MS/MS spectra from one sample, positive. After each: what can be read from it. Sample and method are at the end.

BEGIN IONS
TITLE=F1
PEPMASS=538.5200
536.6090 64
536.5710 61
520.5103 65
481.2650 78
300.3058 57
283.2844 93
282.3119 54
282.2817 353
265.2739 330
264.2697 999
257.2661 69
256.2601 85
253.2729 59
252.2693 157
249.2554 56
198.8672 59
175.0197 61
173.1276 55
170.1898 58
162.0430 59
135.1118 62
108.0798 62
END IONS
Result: A weak lead: Cer 34:1;O2, C34H67NO3, [M+H]+. (p = 0.57). Elutes at 11.1 min.
Peak assignments: 108.0798 C7H10N+; 170.1898 C11H24N+; 252.2693 C17H34N+; 264.2697 C18H34N+; 520.5103 C34H66NO2+ (loss of H2O)

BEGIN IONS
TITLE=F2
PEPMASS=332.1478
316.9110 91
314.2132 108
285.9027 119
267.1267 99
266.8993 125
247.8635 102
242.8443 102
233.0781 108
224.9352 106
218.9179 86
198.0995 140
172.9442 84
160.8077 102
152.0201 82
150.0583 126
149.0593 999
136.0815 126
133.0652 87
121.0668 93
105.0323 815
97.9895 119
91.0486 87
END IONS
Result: Composition C18H22NO5+; not identified further. A better scan would help confirm this. Elutes at 13.8 min.

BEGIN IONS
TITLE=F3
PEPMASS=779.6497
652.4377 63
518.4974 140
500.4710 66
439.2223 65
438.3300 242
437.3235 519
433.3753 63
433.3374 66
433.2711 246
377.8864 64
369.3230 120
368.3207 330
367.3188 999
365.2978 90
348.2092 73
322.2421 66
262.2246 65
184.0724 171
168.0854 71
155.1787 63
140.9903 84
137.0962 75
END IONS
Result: Fragments with one fitting formula: 155.1787 C11H23+, 137.0962 C9H13O+. No confident formula. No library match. Elutes at 8.8 min.

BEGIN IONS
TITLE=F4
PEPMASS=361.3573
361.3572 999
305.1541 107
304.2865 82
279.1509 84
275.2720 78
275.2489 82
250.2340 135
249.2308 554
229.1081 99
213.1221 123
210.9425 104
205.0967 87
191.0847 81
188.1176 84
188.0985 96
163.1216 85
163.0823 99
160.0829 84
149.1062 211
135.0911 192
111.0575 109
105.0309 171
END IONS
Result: Ion formula probably C24H45N2+. A better scan would help confirm this. Elutes at 10.4 min.

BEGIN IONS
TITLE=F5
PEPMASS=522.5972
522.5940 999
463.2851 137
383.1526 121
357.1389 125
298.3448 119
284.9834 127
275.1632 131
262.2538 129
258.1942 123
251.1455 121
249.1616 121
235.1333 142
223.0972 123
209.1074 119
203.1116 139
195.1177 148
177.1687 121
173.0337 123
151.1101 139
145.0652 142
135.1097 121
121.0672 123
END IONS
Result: Ion formula probably C36H76N+. Some main peaks are unassigned, so the spectrum may be mixed. Elutes at 6.2 min.

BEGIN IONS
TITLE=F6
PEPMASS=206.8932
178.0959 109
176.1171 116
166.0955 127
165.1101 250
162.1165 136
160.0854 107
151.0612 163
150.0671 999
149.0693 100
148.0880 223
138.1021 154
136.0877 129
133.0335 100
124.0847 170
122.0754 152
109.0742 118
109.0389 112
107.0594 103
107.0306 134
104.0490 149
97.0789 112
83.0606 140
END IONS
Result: No confident formula. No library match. Elutes at 13.0 min.

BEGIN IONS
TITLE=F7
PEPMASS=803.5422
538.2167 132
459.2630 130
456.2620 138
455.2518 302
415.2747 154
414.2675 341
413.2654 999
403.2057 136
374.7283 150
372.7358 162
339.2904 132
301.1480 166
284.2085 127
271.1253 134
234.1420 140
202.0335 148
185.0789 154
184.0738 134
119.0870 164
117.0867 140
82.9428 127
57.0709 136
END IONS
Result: Composition C48H76NaO8+; not identified further. A better scan would help confirm this. Some main peaks are unassigned, so the spectrum may be mixed. Elutes at 9.1 min.

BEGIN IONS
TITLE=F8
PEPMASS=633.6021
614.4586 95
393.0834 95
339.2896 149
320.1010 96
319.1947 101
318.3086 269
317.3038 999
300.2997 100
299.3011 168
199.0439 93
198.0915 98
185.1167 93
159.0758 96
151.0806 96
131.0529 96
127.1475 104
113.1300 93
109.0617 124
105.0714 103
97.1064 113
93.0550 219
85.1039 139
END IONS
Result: Ion formula probably C38H81O6+. Another ion of the same compound would help confirm this. (p = 0.87). Elutes at 8.1 min.
Peak assignments: 93.0550 C3H9O3+; 127.1475 C9H19+; 185.1167 C10H17O3+; 317.3038 C19H41O3+; 339.2896 C21H39O3+

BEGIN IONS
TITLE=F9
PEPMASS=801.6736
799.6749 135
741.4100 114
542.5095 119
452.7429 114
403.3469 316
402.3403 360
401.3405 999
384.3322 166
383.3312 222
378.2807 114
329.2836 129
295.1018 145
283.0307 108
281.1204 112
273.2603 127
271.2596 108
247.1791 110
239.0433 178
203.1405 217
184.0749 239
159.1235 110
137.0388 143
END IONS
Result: Ion formula probably C54H89O4+. Some main peaks are unassigned, so the spectrum may be mixed. Elutes at 9.1 min.

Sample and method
Source given for the study: Porites
Instrument: maXis
Sample metadata: method: maXis QTOF
Title: Coral Interface Metabolomics
